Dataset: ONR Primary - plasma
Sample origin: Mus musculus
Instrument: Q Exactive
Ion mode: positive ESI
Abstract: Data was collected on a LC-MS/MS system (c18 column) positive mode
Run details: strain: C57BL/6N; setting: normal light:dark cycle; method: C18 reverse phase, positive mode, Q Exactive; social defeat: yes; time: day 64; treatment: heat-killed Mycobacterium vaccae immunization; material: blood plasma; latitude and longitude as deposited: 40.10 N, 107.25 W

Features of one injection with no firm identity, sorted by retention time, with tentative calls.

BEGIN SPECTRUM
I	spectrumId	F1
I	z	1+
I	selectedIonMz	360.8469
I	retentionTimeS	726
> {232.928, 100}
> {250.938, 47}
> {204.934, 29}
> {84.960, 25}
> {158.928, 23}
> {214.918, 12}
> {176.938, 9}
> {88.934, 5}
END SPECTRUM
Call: Reads as inorganic or metal-containing ion. Confidence 0.80.

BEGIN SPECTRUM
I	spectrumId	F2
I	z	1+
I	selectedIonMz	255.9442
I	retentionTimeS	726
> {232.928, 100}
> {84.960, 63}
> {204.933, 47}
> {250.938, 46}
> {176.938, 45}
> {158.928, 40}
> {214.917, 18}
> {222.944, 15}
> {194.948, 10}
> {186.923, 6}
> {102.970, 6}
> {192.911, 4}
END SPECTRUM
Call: Reads as inorganic or metal-containing ion. Confidence 0.80.

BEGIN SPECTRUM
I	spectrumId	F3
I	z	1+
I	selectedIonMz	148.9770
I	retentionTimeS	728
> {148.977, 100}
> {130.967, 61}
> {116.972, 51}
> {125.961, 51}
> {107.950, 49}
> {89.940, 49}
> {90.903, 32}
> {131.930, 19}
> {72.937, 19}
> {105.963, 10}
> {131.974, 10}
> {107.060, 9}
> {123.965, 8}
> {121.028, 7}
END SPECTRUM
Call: Reads as inorganic or metal-containing ion. Confidence 0.80.

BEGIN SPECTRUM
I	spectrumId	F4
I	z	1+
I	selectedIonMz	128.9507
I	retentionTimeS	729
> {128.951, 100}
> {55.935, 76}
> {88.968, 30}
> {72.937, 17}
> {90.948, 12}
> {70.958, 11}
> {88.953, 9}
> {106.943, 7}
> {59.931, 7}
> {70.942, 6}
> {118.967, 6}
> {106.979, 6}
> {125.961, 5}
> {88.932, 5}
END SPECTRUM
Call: Reads as inorganic or metal-containing ion. Confidence 0.80.

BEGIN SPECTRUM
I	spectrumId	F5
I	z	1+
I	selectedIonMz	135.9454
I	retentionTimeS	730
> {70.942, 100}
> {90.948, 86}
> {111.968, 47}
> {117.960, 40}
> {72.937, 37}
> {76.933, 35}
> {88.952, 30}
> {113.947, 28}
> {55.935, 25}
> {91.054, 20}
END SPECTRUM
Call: Reads as inorganic or metal-containing ion. Confidence 0.80.

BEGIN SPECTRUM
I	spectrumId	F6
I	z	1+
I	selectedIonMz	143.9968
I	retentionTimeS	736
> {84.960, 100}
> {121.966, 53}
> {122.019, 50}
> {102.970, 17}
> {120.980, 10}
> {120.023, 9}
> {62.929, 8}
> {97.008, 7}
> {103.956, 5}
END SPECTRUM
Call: Reads as inorganic or metal-containing ion. A better scan would help confirm this. Confidence 0.78.

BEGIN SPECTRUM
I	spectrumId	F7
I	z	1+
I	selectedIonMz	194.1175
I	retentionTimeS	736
> {194.117, 100} (C11H16NO2+ (precursor))
> {135.044, 54} (C8H7O2+ (loss of C3H9N))
> {58.066, 13} (C3H8N+)
> {188.925, 8}
> {148.977, 3}
> {71.952, 2}
END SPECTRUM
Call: [M]+ of C11H16NO2; best candidate, uncertain: (4-carboxyphenyl)methyl-trimethylazanium, C[N+](C)(C)Cc1ccc(C(=O)O)cc1. Confidence 0.65.
Possible structures for C11H16NO2 [M]+ (probability): (4-carboxyphenyl)methyl-trimethylazanium, C[N+](C)(C)Cc1ccc(C(=O)O)cc1 (65%) | (3-carboxyphenyl)methyl-trimethylazanium, C[N+](C)(C)Cc1cccc(C(=O)O)c1 (3%) | other (32%)

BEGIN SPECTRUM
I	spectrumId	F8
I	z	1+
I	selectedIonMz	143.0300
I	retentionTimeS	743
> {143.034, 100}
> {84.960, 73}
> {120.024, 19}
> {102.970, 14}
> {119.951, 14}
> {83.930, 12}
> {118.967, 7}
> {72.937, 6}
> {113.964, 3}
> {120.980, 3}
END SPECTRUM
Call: Reads as inorganic or metal-containing ion. Confidence 0.80.
